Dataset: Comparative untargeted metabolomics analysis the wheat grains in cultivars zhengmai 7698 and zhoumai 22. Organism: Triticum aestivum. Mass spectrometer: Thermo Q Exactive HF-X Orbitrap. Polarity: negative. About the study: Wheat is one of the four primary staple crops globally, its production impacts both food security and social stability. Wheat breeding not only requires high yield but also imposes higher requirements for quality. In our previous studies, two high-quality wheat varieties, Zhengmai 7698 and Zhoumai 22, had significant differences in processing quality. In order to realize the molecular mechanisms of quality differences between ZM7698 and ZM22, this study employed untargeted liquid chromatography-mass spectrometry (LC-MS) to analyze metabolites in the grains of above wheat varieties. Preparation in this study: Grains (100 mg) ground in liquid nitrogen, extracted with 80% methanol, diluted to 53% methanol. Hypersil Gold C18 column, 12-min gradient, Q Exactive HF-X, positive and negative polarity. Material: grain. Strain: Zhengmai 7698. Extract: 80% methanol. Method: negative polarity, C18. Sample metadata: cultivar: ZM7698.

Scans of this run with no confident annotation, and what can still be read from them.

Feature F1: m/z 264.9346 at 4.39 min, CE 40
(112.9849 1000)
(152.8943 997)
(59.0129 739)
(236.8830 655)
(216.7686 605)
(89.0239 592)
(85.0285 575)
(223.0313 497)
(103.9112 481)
Likely salt cluster ion: C4H4O8Na2K-. The spectrum may be mixed.

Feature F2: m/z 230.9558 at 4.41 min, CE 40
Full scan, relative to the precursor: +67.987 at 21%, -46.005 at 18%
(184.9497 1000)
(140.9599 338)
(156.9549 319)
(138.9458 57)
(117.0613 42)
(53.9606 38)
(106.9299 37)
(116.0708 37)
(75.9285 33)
Reads as inorganic or metal-containing ion. A better scan would help confirm this.

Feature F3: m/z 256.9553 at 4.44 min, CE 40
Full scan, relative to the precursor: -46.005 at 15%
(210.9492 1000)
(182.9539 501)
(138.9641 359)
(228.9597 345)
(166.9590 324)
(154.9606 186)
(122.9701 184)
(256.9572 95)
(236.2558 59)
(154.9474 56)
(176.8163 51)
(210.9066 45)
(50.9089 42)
Reads as inorganic or metal-containing ion.

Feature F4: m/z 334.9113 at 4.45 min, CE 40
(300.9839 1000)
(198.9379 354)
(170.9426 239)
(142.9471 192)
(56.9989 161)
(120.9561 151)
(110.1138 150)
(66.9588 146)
Reads as inorganic or metal-containing ion. The spectrum may be mixed.

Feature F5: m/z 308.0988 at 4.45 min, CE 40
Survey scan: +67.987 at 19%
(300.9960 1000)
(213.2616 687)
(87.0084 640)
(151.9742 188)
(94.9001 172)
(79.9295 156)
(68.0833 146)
Tentative composition C11H18NO9-. Some main peaks are unassigned, so the spectrum may be mixed.

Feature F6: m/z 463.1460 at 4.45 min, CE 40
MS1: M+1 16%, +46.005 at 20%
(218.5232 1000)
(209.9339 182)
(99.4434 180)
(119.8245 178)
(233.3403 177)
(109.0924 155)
Tentative composition C19H27O13-. A better scan would help confirm this. Some main peaks are unassigned, so the spectrum may be mixed.

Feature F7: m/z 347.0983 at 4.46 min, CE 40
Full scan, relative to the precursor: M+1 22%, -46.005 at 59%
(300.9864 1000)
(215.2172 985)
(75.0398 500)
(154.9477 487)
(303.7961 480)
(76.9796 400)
Ion formula C14H19O10-; adduct and structure open. A better scan would help confirm this. Some main peaks are unassigned, so the spectrum may be mixed.

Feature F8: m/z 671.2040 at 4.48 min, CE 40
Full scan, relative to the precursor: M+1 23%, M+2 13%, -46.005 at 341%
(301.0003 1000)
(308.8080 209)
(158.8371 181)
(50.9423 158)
Tentative composition C26H39O20-. This ion alone may not settle the call.

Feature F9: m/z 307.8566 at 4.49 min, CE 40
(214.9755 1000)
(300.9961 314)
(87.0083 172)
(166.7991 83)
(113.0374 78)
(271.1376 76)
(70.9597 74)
Tentative composition C7H4Br2NO3-. A better scan would help confirm this. Some main peaks are unassigned, so the spectrum may be mixed. The spectrum may be mixed.

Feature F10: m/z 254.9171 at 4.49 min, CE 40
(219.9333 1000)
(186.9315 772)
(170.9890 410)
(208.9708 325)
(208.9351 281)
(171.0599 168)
Reads as inorganic or metal-containing ion. The spectrum may be mixed.

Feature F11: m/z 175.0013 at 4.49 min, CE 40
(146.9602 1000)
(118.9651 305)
Reads as inorganic or metal-containing ion. The spectrum may be mixed.

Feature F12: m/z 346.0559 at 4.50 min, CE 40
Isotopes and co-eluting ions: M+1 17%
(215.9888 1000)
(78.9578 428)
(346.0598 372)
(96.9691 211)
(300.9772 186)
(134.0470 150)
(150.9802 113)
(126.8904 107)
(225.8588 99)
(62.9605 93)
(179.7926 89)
Ion formula C10H13N5O7P-; adduct and structure open.

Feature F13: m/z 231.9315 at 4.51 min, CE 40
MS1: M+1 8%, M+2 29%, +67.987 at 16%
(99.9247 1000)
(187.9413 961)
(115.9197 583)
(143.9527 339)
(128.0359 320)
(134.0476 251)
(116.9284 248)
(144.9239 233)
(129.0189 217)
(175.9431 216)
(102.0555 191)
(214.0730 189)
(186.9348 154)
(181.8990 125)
Reads as inorganic or metal-containing ion.

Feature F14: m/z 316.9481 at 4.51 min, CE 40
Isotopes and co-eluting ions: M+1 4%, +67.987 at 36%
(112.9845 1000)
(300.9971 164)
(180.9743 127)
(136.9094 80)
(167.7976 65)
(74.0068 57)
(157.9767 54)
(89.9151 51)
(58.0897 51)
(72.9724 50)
Reads as inorganic or metal-containing ion.

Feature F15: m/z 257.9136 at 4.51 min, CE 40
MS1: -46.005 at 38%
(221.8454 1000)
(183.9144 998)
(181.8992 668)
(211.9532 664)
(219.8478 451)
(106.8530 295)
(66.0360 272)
Reads as inorganic or metal-containing ion.

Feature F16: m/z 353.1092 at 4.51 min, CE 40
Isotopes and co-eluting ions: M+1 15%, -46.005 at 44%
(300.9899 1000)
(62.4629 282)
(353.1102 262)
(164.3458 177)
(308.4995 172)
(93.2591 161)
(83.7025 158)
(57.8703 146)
Tentative composition C13H21O11-. A better scan would help confirm this. Some main peaks are unassigned, so the spectrum may be mixed.

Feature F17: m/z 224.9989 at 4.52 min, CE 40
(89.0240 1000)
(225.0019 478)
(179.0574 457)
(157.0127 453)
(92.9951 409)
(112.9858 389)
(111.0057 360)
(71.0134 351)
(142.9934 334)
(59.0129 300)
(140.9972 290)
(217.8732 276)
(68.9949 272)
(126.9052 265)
No confident formula. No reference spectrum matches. The spectrum may be mixed.

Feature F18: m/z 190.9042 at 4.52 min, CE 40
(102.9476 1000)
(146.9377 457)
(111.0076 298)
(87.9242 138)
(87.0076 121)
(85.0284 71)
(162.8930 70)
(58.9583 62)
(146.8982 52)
Reads as inorganic or metal-containing ion. The spectrum may be mixed.

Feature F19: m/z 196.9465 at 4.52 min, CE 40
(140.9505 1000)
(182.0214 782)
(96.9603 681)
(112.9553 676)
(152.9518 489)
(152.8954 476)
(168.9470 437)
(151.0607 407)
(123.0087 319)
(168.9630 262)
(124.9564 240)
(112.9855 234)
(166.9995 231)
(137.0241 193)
No confident formula. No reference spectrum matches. The spectrum may be mixed.

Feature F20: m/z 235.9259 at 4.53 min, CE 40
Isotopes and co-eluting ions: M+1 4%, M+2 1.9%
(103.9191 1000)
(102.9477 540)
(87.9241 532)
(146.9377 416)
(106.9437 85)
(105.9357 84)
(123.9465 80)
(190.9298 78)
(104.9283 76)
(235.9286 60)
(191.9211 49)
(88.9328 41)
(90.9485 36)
Reads as inorganic or metal-containing ion.

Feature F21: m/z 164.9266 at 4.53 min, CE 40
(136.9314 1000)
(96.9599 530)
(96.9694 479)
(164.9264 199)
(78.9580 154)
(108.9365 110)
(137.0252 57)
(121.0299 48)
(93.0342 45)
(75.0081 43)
Reads as inorganic or metal-containing ion. The spectrum may be mixed.

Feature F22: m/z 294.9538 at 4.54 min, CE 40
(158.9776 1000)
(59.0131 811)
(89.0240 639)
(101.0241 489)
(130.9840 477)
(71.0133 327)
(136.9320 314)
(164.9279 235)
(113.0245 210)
No confident formula. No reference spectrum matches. The spectrum may be mixed.

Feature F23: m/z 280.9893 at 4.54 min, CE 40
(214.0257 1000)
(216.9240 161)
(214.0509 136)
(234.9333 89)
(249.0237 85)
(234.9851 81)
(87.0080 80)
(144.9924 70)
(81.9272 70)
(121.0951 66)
Reads as inorganic or metal-containing ion. A better scan would help confirm this. The spectrum may be mixed.

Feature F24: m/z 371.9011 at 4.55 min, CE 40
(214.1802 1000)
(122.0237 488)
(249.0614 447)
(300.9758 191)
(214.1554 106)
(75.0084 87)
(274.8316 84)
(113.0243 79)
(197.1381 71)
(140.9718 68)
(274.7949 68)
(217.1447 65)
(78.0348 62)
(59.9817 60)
No confident formula. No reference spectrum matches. The spectrum may be mixed.

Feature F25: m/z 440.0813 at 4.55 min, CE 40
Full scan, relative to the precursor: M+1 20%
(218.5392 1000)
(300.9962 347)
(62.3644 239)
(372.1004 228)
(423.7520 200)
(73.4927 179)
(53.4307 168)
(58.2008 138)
Tentative composition C16H19NNaO12-. This ion alone may not settle the call. Some main peaks are unassigned, so the spectrum may be mixed.

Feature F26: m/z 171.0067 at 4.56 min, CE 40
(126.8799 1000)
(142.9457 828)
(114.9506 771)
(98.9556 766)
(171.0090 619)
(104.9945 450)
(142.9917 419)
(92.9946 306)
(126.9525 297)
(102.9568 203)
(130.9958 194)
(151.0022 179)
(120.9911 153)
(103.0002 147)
No confident formula. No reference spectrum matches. The spectrum may be mixed.

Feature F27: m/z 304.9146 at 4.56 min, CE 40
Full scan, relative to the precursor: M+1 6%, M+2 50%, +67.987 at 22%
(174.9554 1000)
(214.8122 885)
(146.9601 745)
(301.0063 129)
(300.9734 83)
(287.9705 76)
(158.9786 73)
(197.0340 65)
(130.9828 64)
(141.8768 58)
Reads as inorganic or metal-containing ion.

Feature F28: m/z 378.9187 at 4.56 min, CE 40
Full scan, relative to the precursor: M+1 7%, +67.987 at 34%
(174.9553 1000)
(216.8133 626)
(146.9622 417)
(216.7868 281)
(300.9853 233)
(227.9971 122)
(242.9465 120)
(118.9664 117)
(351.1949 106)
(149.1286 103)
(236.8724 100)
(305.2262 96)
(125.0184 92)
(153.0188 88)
Reads as inorganic or metal-containing ion. A better scan would help confirm this.

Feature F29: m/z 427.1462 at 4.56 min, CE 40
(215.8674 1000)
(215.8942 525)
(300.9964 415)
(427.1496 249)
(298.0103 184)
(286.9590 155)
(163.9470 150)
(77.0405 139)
Tentative composition C16H27O13-. A better scan would help confirm this. Some main peaks are unassigned, so the spectrum may be mixed.
